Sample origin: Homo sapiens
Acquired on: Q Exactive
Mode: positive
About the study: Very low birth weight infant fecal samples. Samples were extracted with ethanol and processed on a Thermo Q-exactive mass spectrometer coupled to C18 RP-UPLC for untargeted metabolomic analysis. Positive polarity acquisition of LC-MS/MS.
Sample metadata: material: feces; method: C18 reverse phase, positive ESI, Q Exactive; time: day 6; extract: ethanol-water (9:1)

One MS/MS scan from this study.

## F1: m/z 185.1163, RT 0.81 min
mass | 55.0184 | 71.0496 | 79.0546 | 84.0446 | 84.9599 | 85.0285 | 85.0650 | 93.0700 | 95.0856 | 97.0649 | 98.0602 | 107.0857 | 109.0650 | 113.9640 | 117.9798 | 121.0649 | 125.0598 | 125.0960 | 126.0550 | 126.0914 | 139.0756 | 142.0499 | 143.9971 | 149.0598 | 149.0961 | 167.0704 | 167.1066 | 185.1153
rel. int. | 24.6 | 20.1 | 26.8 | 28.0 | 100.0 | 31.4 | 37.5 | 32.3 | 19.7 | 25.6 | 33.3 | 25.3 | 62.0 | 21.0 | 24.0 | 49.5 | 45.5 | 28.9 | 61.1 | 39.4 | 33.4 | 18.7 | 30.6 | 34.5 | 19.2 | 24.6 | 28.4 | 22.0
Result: C10H17O3+; most likely C10H16O3 as [M+H]+. No structure assigned. A better scan would help confirm this.
Peak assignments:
55.0184 C3H3O+
71.0496 C4H7O+
79.0546 C6H7+
85.0285 C4H5O2+
85.0650 C5H9O+
93.0700 C7H9+ loss of C3H8O3
95.0856 C7H11+ loss of C3H6O3
97.0649 C6H9O+ loss of C4H8O2
107.0857 C8H11+ loss of C2H6O3
109.0650 C7H9O+ loss of C3H8O2
121.0649 C8H9O+ loss of C2H8O2
125.0598 C7H9O2+ loss of C3H8O
125.0960 C8H13O+ loss of C2H4O2
139.0756 C8H11O2+ loss of C2H6O
149.0961 C10H13O+ loss of 2 H2O
167.1066 C10H15O2+ loss of H2O
185.1153 C10H17O3+ (precursor)
